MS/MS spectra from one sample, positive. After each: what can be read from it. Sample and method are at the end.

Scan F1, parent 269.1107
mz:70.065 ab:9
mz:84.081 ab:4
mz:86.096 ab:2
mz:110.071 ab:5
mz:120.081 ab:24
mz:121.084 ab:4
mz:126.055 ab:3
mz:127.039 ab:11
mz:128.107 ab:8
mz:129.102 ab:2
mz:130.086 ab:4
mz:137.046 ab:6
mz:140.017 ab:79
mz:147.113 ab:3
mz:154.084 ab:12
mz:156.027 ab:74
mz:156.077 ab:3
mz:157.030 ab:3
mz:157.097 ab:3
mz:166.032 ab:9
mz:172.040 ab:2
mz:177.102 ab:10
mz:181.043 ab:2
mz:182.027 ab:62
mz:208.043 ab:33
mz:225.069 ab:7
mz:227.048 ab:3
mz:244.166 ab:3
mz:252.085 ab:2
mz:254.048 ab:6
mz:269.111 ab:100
The ion is C10H18N2NaO5+. This scan alone may not settle the call. Observed at 0.7 min.

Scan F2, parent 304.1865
mz:60.045 ab:6 <C2H6NO+>
mz:72.081 ab:22 <C4H10N+>
mz:87.055 ab:9 <C3H7N2O+>
mz:114.091 ab:8 <C6H12NO+>
mz:118.086 ab:4
mz:159.113 ab:100 <C7H15N2O2+>
mz:160.116 ab:8
mz:187.108 ab:22 <C8H15N2O3+>
mz:188.111 ab:2
[M+H]+ of C13H25N3O5; a weak lead is Ser-Val-Val, CC(C)C(NC(=O)C(NC(=O)C(N)CO)C(C)C)C(=O)O or something close to it. Confidence 0.66. Observed at 0.8 min.
Possible structures for C13H25N3O5 [M+H]+ (probability): Ser-Val-Val, CC(C)C(NC(=O)C(NC(=O)C(N)CO)C(C)C)C(=O)O 0.66; not listed 0.34

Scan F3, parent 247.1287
mz:69.070 ab:8 <C5H9+>
mz:70.029 ab:5 <C3H4NO+>
mz:85.040 ab:3
mz:86.096 ab:100 <C5H12N+>
mz:87.100 ab:6
mz:88.039 ab:66 <C3H6NO2+>
mz:89.043 ab:2
mz:98.024 ab:4
mz:104.053 ab:3
mz:110.024 ab:10 <C5H4NO2+>
mz:113.107 ab:5 <C6H13N2+>
mz:116.071 ab:2
mz:124.039 ab:2
mz:132.102 ab:98 <C6H14NO2+>
mz:133.105 ab:6
mz:138.092 ab:3
mz:141.102 ab:36 <C7H13N2O+>
mz:142.106 ab:2
mz:152.071 ab:4 <C8H10NO2+ (C2H9NO3 lost)>
mz:155.118 ab:4
mz:156.102 ab:6 <C8H14NO2+ (C2H5NO3 lost)>
mz:166.086 ab:35 <C9H12NO2+ (CH7NO3 lost)>
mz:167.090 ab:4
mz:169.097 ab:2
mz:183.113 ab:14 <C9H15N2O2+ (CH2O2 + H2O lost)>
mz:184.097 ab:6 <C9H14NO3+ (CH5NO2 lost)>
mz:187.108 ab:22 <C8H15N2O3+ (C2H4O2 lost)>
mz:188.111 ab:2
mz:201.124 ab:68 <C9H17N2O3+ (CH2O2 lost)>
mz:202.127 ab:7
mz:212.092 ab:28 <C10H14NO4+ (H2O + NH3 lost)>
mz:213.095 ab:3
mz:229.118 ab:11 <C10H17N2O4+ (H2O lost)>
mz:232.027 ab:2
mz:247.129 ab:17 <C10H19N2O5+ (precursor)>
Likely formula C10H18N2O5 ([M+H]+, ion C10H19N2O5+). Class: Carboxylic acids and derivatives. Confidence 0.98. Observed at 0.7 min.
Possible structures for C10H18N2O5 [M+H]+ (probability): aspartylleucine, CC(C)CC(NC(=O)C(N)CC(=O)O)C(=O)O 0.30; Asp-Ile, CCC(C)C(NC(=O)C(N)CC(=O)O)C(=O)O 0.23; not listed 0.47

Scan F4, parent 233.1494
mz:56.050 ab:9 <C3H6N+>
mz:58.066 ab:4
mz:74.060 ab:100 <C3H8NO+>
mz:75.064 ab:3
mz:84.044 ab:3
mz:86.096 ab:26 <C5H12N+>
mz:101.071 ab:5 <C4H9N2O+>
mz:132.102 ab:34 <C6H14NO2+>
mz:133.105 ab:2
mz:142.123 ab:2
mz:169.133 ab:3
mz:187.144 ab:27 <C9H19N2O2+ (CH2O2 lost)>
mz:188.148 ab:3
mz:215.139 ab:6 <C10H19N2O3+ (H2O lost)>
mz:233.149 ab:15 <C10H21N2O4+ (precursor)>
Likely formula C10H20N2O4 ([M+H]+, ion C10H21N2O4+). Confidence 0.99. Observed at 0.6 min.
Possible structures for C10H20N2O4 [M+H]+ (probability): Threonylleucine, CC(C)CC(NC(=O)C(N)C(C)O)C(=O)O 0.30; Thr-Ile, CCC(C)C(NC(=O)C(N)C(C)O)C(=O)O 0.10; not listed 0.60

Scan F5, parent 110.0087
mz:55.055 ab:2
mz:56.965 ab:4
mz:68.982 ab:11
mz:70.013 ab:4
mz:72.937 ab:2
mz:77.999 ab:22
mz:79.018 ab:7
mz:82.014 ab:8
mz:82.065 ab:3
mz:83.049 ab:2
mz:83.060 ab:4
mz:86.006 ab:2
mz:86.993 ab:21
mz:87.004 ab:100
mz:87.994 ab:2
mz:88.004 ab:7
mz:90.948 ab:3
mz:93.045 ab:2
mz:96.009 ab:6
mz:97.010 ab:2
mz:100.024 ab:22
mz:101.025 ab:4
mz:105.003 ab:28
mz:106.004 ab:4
Probably not a sample metabolite as such: magnesium adduct ion, MgC3H4NO2+. Confidence 0.94. Observed at 0.9 min.

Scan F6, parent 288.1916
mz:55.055 ab:2
mz:60.045 ab:3
mz:70.065 ab:5 <C4H8N+>
mz:72.081 ab:91 <C4H10N+>
mz:73.084 ab:3
mz:84.081 ab:4
mz:86.096 ab:100 <C5H12N+>
mz:87.055 ab:2
mz:87.100 ab:5
mz:90.977 ab:2
mz:105.070 ab:6 <C8H9+>
mz:120.081 ab:3
mz:131.082 ab:16 <C5H11N2O2+>
mz:132.102 ab:8 <C6H14NO2+>
mz:159.076 ab:10 <C6H11N2O3+>
mz:177.102 ab:2
mz:185.165 ab:86 <C10H21N2O+>
mz:186.168 ab:6
mz:189.124 ab:29 <C8H17N2O3+ (C5H9NO lost)>
mz:190.127 ab:3
mz:203.139 ab:3
mz:213.160 ab:28 <C11H21N2O2+ (C2H5NO2 lost)>
mz:214.163 ab:4
[M+H]+ of C13H25N3O4; a weak lead is Ile-Val-Gly, CCC(C)C(N)C(=O)NC(C(=O)NCC(=O)O)C(C)C or something close to it. Confidence 0.51. Observed at 0.7 min.
Possible structures for C13H25N3O4 [M+H]+ (probability): Ile-Val-Gly, CCC(C)C(N)C(=O)NC(C(=O)NCC(=O)O)C(C)C 0.43; Val-Ile-Gly, CCC(C)C(NC(=O)C(N)C(C)C)C(=O)NCC(=O)O 0.04; not listed 0.53

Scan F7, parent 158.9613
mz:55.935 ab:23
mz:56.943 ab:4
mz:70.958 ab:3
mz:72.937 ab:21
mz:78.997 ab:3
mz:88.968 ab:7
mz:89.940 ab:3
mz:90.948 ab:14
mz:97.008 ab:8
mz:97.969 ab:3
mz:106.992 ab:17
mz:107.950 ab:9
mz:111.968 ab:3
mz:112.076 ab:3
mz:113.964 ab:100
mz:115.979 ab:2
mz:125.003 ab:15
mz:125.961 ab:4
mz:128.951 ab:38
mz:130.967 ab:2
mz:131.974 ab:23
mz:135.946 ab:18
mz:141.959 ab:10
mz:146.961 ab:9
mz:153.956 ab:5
Likely inorganic or metal-containing ion. Confidence 0.80. Observed at 0.9 min.

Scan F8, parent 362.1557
mz:60.045 ab:5 <C2H6NO+>
mz:60.056 ab:8
mz:69.070 ab:4 <C5H9+>
mz:70.029 ab:5 <C3H4NO+>
mz:70.065 ab:28 <C4H8N+>
mz:86.096 ab:100 <C5H12N+>
mz:87.100 ab:5
mz:88.039 ab:35 <C3H6NO2+>
mz:102.055 ab:5 <C4H8NO2+>
mz:112.087 ab:5 <C5H10N3+>
mz:129.066 ab:6 <C5H9N2O2+>
mz:129.102 ab:7 <C6H13N2O+>
mz:132.102 ab:57 <C6H14NO2+>
mz:133.106 ab:5
mz:140.082 ab:4 <C6H10N3O+>
mz:143.118 ab:10 <C7H15N2O+>
mz:147.076 ab:7 <C5H11N2O3+>
mz:157.061 ab:5 <C6H9N2O3+>
mz:158.045 ab:5 <C6H8NO4+>
mz:159.077 ab:9 <C6H11N2O3+>
mz:167.045 ab:4 <C7H7N2O3+>
mz:167.070 ab:7 <C9H11O3+>
mz:175.071 ab:4 <C6H11N2O4+>
mz:175.119 ab:15
mz:185.056 ab:74 <C7H9N2O4+>
mz:186.059 ab:4
mz:189.124 ab:13 <C8H17N2O3+>
mz:201.124 ab:9 <C9H17N2O3+>
mz:203.067 ab:32 <C7H11N2O5+>
mz:214.082 ab:4 <C8H12N3O4+>
mz:215.139 ab:4 <C10H19N2O3+>
mz:231.061 ab:33 <C8H11N2O6+>
mz:247.128 ab:6 <C10H19N2O5+>
mz:280.129 ab:5 <C13H18N3O4+ (CH6O4 lost)>
mz:298.139 ab:5 <C13H20N3O5+ (CH2O2 + H2O lost)>
mz:344.171 ab:6
Likely formula C14H23N3O8 ([M+H]+, ion C14H24N3O8+). Class: Polypeptides. Confidence 0.97. Observed at 0.8 min.
Possible structures for C14H23N3O8 [M+H]+ (probability): Asp-Asp-Leu, CC(C)CC(NC(=O)C(CC(=O)O)NC(=O)C(N)CC(=O)O)C(=O)O 0.06; Asp-Asp-Ile, CCC(C)C(NC(=O)C(CC(=O)O)NC(=O)C(N)CC(=O)O)C(=O)O 0.05; not listed 0.89

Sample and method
Species: Homo sapiens
Acquired on: Q Exactive
Preparation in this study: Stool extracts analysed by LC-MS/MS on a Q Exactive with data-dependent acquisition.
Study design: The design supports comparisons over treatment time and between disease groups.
Clinical group: Crohn's disease
Material: feces
Time: week 0
Title: Untargeted Metabolomics Samples UCSD
